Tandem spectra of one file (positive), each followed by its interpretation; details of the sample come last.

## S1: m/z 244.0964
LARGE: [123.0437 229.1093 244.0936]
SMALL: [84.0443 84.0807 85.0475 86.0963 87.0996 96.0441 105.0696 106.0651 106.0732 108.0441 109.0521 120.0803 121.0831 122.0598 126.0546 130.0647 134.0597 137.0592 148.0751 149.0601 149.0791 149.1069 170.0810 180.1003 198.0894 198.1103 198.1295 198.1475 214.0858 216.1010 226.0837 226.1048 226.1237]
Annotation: Mass differences fit CH2O to 214.0858. Small ions: 130.0647 C9H8N+, 126.0546 C6H8NO2+, 123.0437 C7H7O2+, 122.0598 C7H8NO+, 108.0441 C6H6NO+, 86.0963 C5H12N+. Possible markers: 130.0647 (indole methylene). No confident formula. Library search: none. tR 1.6 min.

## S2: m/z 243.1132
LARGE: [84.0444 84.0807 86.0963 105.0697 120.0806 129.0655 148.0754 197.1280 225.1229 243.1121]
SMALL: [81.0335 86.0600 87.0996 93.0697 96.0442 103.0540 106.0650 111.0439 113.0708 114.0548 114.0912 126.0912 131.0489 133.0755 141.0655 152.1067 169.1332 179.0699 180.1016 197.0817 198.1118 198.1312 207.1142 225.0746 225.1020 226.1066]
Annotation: Ion formula probably C14H15N2O2+. tR 1.6 min.

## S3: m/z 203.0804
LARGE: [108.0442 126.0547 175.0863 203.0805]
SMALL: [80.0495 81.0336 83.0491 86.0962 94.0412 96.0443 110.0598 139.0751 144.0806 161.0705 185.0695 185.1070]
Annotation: Mass differences fit CO to 175.0863. Candidate ion formulas, none certain: C11H11N2O2+ (score 0.86, explains 90%). If C11H11N2O2+: fragments: 175.0863 C10H11N2O+, 126.0547 C6H8NO2+, 108.0442 C6H6NO+. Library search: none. tR 1.6 min.

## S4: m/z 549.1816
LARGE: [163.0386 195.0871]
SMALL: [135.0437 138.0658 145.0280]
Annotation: Small ions: 138.0658 C6H8N3O+. Candidate ion formulas, none certain: C24H29N4O11+ (score 0.11, explains 100%). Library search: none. tR 1.6 min.

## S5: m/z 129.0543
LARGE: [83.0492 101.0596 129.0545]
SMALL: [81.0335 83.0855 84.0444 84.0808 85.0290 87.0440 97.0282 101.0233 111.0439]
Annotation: Mass differences fit H2O to 111.0439, CO to 101.0596, C2H4 to 101.0233, CH2O2 to 83.0492. Small ions: 111.0439 C6H7O2+, 101.0596 C5H9O2+, 101.0233 C4H5O3+, 87.0440 C4H7O2+, 84.0444 C4H6NO+, 83.0492 C5H7O+. Possible markers: 84.0444 (glutamate or glutamine fragment). No confident formula. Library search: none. tR 1.6 min.

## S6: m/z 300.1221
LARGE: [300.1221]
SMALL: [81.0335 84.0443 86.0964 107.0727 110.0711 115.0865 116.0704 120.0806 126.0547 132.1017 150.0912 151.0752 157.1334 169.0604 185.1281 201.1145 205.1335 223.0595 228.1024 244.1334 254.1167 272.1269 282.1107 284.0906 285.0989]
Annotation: C17H18NO4+; most likely C17H17NO4 as [M+H]+. No structure assigned. Estimated probability 0.74. tR 1.8 min.
Peak assignments: 300.1221 = C17H18NO4+ precursor; 285.0989 = C16H15NO4+•; 284.0906 = C16H14NO4+ (CH4 lost); 254.1167 = C16H16NO2+ (CH2O2 lost); 244.1334 = C15H18NO2+ (C2O2 lost); 151.0752 = C9H11O2+ (C8H7NO2 lost); 150.0912 = C9H12NO+ (C8H6O3 lost); 126.0547 = C6H8NO2+ (C11H10O2 lost); 120.0806 = C8H10N+ (C9H8O4 lost); 116.0704 = C5H10NO2+ (C12H8O2 lost); 86.0964 = C5H12N+; 84.0443 = C4H6NO+; 81.0335 = C5H5O+

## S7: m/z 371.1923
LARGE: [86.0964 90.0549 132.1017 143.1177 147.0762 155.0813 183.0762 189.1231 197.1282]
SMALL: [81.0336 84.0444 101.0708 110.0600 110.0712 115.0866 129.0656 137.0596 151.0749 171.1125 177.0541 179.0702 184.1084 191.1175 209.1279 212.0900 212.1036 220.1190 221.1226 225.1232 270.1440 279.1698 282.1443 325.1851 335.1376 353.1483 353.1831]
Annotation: Ion formula probably C16H27N4O6+. Estimated probability 0.80. tR 1.9 min.
Peak assignments: 225.1232 = C11H17N2O3+ (C5H10N2O3 lost); 197.1282 = C10H17N2O2+ (C6H10N2O4 lost); 189.1231 = C8H17N2O3+ (C8H10N2O3 lost); 183.0762 = C8H11N2O3+ (C8H16N2O3 lost); 179.0702 = C10H11O3+ (C6H16N4O3 lost); 171.1125 = C8H15N2O2+; 155.0813 = C7H11N2O2+; 147.0762 = C5H11N2O3+; 143.1177 = C7H15N2O+; 137.0596 = C8H9O2+; 132.1017 = C6H14NO2+; 129.0656 = C5H9N2O2+; 101.0708 = C4H9N2O+; 90.0549 = C3H8NO2+; 86.0964 = C5H12N+; 84.0444 = C4H6NO+

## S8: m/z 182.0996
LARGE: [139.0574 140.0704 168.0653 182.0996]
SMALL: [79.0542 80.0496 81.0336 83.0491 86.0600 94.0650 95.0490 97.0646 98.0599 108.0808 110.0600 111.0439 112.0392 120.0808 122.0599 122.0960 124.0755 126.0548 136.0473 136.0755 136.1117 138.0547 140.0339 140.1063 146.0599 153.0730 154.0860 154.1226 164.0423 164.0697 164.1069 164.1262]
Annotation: The ion is C10H16NS+. tR 1.9 min.

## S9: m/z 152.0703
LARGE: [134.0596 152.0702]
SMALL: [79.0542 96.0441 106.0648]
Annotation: C8H10NO2+; most likely C8H9NO2 as [M+H]+. No structure assigned. Estimated probability 0.81. tR 2.0 min.
Peak assignments: 152.0702 = C8H10NO2+ precursor; 134.0596 = C8H8NO+ (H2O lost); 106.0648 = C7H8N+ (CH2O2 lost); 79.0542 = C6H7+ (C2H3NO2 lost)

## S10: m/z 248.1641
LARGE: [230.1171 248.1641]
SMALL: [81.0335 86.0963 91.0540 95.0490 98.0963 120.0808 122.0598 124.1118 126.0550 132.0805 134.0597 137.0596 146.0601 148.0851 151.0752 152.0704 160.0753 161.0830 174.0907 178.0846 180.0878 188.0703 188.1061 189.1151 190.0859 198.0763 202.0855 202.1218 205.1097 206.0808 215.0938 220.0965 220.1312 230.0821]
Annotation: Ion formula probably C15H22NO2+. tR 2.0 min.

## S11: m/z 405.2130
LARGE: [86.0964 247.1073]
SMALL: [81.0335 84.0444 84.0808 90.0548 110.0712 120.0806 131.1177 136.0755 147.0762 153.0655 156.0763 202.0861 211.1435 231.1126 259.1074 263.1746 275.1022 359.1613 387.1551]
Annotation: C20H29N4O5+; most likely C20H28N4O5 as [M+H]+. No structure assigned. Estimated probability 0.77. tR 2.1 min.
Peak assignments: 247.1073 = C13H15N2O3+ (C7H14N2O2 lost); 136.0755 = C8H10NO+; 131.1177 = C6H15N2O+; 120.0806 = C8H10N+; 86.0964 = C5H12N+; 84.0444 = C4H6NO+

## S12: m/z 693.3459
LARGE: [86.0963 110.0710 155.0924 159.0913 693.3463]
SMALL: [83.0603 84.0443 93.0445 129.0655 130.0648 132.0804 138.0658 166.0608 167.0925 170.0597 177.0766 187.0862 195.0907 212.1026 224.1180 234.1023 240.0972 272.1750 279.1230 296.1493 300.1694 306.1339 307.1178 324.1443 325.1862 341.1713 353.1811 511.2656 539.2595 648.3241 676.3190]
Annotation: Ion formula probably C33H45N10O7+. Estimated probability 0.53. tR 2.2 min.
Peak assignments: 693.3463 = C33H45N10O7+ precursor; 676.3190 = C33H42N9O7+ (NH3 lost); 648.3241 = C32H42N9O6+ (CH3NO lost); 539.2595 = C27H35N6O6+ (C6H10N4O lost); 353.1811 = C16H25N4O5+; 325.1862 = C15H25N4O4+; 240.0972 = C10H14N3O4+; 212.1026 = C9H14N3O3+; 159.0913 = C10H11N2+; 155.0924 = C6H11N4O+; 132.0804 = C9H10N+; 129.0655 = C5H9N2O2+; 110.0710 = C5H8N3+; 86.0963 = C5H12N+; 84.0443 = C4H6NO+; 83.0603 = C4H7N2+

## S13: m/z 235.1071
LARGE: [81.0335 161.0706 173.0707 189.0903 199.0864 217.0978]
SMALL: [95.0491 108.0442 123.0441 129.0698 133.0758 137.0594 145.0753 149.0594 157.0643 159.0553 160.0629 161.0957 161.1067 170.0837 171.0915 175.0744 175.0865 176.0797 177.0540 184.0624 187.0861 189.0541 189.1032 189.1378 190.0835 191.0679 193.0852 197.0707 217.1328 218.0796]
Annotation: C12H15N2O3+; most likely C12H14N2O3 as [M+H]+. No structure assigned. tR 2.2 min.

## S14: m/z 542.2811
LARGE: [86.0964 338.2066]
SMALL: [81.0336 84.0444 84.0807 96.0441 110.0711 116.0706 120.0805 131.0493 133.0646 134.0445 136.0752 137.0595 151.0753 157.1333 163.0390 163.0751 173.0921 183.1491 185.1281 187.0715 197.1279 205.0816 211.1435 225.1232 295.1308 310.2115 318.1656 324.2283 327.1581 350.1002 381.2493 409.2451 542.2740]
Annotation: Small ions: 157.1333 C8H17N2O+, 120.0805 C8H10N+, 86.0964 C5H12N+. Possible markers: 86.0964 (leucine or isoleucine immonium). Candidate ion formulas, none certain: C24H40N5O9+ (score 0.15, explains 97%). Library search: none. tR 2.4 min.

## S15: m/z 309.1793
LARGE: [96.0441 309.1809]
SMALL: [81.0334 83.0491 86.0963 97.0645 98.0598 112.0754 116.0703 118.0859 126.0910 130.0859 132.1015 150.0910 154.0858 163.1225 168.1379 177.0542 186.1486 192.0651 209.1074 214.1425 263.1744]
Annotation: Ion formula probably C16H25N2O4+. Estimated probability 0.69. tR 2.4 min.
Peak assignments: 309.1809 = C16H25N2O4+ precursor; 263.1744 = C15H23N2O2+ (CH2O2 lost); 168.1379 = C10H18NO+ (C6H7NO3 lost); 132.1015 = C6H14NO2+ (C10H11NO2 lost); 130.0859 = C6H12NO2+ (C10H13NO2 lost); 126.0910 = C7H12NO+ (C9H13NO3 lost); 118.0859 = C5H12NO2+ (C11H13NO2 lost); 116.0703 = C5H10NO2+ (C11H15NO2 lost); 96.0441 = C5H6NO+; 86.0963 = C5H12N+

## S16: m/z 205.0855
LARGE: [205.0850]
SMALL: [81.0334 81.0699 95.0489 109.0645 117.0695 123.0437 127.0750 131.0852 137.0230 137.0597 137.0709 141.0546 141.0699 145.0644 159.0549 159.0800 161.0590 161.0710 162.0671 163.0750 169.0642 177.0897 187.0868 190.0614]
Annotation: The ion is C12H13O3+. Estimated probability 0.98. tR 2.4 min.
Peak assignments: 205.0850 = C12H13O3+ precursor; 177.0897 = C11H13O2+ (CO lost); 169.0642 = C12H9O+ (2 H2O lost); 163.0750 = C10H11O2+ (C2H2O lost); 159.0800 = C11H11O+ (CH2O2 lost); 145.0644 = C10H9O+ (C2H4O2 lost); 137.0597 = C8H9O2+ (C4H4O lost); 137.0230 = C7H5O3+ (C5H8 lost); 131.0852 = C10H11+ (C2H2O3 lost); 123.0437 = C7H7O2+ (C5H6O lost); 117.0695 = C9H9+ (C3H4O3 lost); 95.0489 = C6H7O+ (C6H6O2 lost); 81.0334 = C5H5O+ (C7H8O2 lost)
Candidates for C12H12O3 [M+H]+, with the chance of each: 6-(3,4-dihydroxyphenyl)hexa-3,5-dien-2-one, CC(=O)C=CC=Cc1ccc(O)c(O)c1 (in silico), p=7%; 2-[(3,4-dihydroxyphenyl)methylidene]cyclopentan-1-one, O=C1CCCC1=Cc1ccc(O)c(O)c1, p=4%; not listed, p=89%

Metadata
Mass spectrometer: Q Exactive
Study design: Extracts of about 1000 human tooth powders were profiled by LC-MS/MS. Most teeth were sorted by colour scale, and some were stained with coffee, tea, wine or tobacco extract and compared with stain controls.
Sample: material: coffee stain extract; run type: standard; method: C18 reverse phase, ESI positive, Q Exactive; extract: methanol-water (1:1)
Project: phase2 1000 teeth
Tags: Teeth, Stains
